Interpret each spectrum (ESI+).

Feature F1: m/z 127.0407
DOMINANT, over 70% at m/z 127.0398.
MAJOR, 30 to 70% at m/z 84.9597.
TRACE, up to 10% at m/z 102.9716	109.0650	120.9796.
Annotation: Reads as inorganic or metal-containing ion. A better scan would help confirm this. Confidence 0.62. Observed at 2.0 min.

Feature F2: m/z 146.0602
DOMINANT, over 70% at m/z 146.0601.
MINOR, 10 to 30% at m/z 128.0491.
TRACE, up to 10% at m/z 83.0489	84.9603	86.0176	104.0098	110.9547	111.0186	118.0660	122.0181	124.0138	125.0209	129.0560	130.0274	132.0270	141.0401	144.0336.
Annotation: Ion formula C9H8NO+; adduct and structure open. A better scan would help confirm this. Observed at 2.1 min.

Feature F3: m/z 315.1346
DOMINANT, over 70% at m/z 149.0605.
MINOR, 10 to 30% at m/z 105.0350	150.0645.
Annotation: Formula candidates: C17H19N2O4+ (score 0.20, explains 53%). Observed at 1.1 min.

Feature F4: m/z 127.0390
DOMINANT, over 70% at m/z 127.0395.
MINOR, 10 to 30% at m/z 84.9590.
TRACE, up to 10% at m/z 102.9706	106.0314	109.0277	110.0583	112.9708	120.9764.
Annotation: Tentative composition C6H7O3+. A better scan would help confirm this. Observed at 0.7 min.

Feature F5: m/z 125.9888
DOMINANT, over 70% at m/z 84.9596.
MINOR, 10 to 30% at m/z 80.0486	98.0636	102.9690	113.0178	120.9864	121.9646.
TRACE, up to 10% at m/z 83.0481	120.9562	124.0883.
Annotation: Probably not a sample metabolite as such: iron adduct ion, FeC3H6N2+. A better scan would help confirm this. Confidence 0.90. Observed at 2.0 min.

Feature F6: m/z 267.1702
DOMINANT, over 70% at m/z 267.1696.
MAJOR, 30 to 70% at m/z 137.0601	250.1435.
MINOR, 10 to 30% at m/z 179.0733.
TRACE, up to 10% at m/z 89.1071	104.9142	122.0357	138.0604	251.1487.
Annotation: Neutral losses: NH3 to 250.1435. Small ions: 89.1071 C4H13N2+. Observed at 1.0 min.

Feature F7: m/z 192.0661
DOMINANT, over 70% at m/z 146.0603 [C9H8NO+ (CH2O2 lost)].
MAJOR, 30 to 70% at m/z 174.0553 [C10H8NO2+ (H2O lost)].
MINOR, 10 to 30% at m/z 192.0664 [C10H10NO3+ precursor].
TRACE, up to 10% at m/z 128.0502 [C9H6N+ (CH2O2 + H2O lost)]	147.0630.
Annotation: [M+H]+ of C10H9NO3, probably (2-oxo-2,3-dihydro-1H-indol-3-yl)acetic acid, O=C(O)CC1C(O)=Nc2ccccc21. Class: Indoles and derivatives. Confidence 0.78. Observed at 2.1 min.
Structure candidates for C10H9NO3 [M+H]+, most likely first: (2-oxo-2,3-dihydro-1H-indol-3-yl)acetic acid, O=C(O)CC1C(O)=Nc2ccccc21, p=0.78 | 4-hydroxy-1,2-dihydroquinoline-2-carboxylic acid, O=C(O)C1C=C(O)c2ccccc2N1, p=0.03 | something else, p=0.19

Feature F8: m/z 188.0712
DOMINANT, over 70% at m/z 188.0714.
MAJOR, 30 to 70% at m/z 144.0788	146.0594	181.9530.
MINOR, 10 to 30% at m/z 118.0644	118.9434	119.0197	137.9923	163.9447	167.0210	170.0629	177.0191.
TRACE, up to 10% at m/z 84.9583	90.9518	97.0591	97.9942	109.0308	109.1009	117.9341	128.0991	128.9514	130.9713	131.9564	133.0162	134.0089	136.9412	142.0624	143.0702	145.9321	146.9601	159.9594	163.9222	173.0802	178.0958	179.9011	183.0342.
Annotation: Ion formula C11H10NO2+; adduct and structure open. Observed at 0.9 min.

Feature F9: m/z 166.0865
DOMINANT, over 70% at m/z 120.0807 [C8H10N+ phenylalanine immonium].
MAJOR, 30 to 70% at m/z 84.9588	166.0847.
MINOR, 10 to 30% at m/z 121.0829	149.0610 [C9H9O2+ (NH3 lost)].
TRACE, up to 10% at m/z 102.9697	124.0859	131.0491 [C9H7O+ (H2O + NH3 lost)].
Annotation: [M+H]+ of C9H11NO2, probably Phenylalanine, NC(Cc1ccccc1)C(=O)O. Confidence 0.82. Observed at 0.5 min.
Structure candidates for C9H11NO2 [M+H]+, most likely first: Phenylalanine, NC(Cc1ccccc1)C(=O)O, p=0.82 | something else, p=0.18

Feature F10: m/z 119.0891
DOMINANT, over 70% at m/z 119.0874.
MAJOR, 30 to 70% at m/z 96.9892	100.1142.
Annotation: Tentative composition C6H15S+. A better scan would help confirm this. Observed at 1.1 min.

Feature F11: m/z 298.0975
DOMINANT, over 70% at m/z 136.0608.
MINOR, 10 to 30% at m/z 125.0333.
TRACE, up to 10% at m/z 85.0396 [C3H5N2O+]	86.0971 [C5H12N+]	102.0876	120.0924	121.0627	131.0875	131.9753 [C3H2NO3S+]	132.1478	137.0562	145.0307	176.0703	183.0266	185.0206	205.0151	215.1956	219.0627	219.1087	222.8946	232.9702	236.8941	247.0839 [C11H11N4O3+ (H5NS lost)]	248.1114	250.9316	255.0216	257.1668	261.1882	280.9070	296.1548	296.2014.
Annotation: [M+H]+ of C11H15N5O3S; probably 5'-methylthioadenosine, CSCC1OC(n2cnc3c(N)ncnc32)C(O)C1O or a near isomer. A better scan would help confirm this. Confidence 0.70. Observed at 1.0 min.
Structure candidates for C11H15N5O3S [M+H]+, most likely first: 5'-methylthioadenosine, CSCC1OC(n2cnc3c(N)ncnc32)C(O)C1O, p=0.41 | CSC1C(O)C(CO)OC1n1cnc2c(N)ncnc21, p=0.09 | CC1(n2cnc3c(N)ncnc32)OC(CO)C(O)C1S, p=0.03 | something else, p=0.47

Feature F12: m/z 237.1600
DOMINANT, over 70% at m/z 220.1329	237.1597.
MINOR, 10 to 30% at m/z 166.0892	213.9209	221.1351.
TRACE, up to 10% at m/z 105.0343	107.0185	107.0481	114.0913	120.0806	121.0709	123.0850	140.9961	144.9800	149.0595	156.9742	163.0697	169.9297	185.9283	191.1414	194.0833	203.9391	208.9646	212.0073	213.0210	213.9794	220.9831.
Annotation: Ion formula C13H21N2O2+; adduct and structure open. A better scan would help confirm this. Observed at 0.6 min.

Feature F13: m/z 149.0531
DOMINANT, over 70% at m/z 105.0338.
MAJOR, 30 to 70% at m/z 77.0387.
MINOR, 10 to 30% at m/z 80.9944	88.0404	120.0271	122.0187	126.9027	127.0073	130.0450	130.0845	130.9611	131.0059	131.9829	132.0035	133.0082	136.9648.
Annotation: Small ions: 88.0404 C3H6NO2+. Observed at 1.3 min.

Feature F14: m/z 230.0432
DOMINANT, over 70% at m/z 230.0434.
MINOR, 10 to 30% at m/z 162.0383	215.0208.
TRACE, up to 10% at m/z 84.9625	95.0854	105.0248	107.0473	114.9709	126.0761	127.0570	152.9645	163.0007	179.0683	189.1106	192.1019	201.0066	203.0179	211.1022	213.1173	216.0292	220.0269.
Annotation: Tentative composition C10H9NNaO4+. This ion alone may not settle the call. Observed at 1.4 min.

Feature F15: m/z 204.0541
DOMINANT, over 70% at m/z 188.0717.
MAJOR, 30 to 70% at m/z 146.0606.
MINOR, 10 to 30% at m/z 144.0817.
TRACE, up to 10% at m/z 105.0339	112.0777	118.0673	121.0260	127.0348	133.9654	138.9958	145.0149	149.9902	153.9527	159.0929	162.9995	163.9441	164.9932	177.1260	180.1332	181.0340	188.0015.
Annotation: No confident match or formula. Observed at 1.0 min.

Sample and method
Species: Homo sapiens
Mass spectrometer: impact
Study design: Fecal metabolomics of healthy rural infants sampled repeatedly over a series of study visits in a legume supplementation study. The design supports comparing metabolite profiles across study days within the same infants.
Sample metadata: method: C18 reverse phase, ESI positive, Maxis Impact HD; extract: ethanol-water (9:1); material: feces; time: day 6; clinical group: healthy
Dataset: Malawi Legume Study
Tags: Stool, metabolomics
Accession: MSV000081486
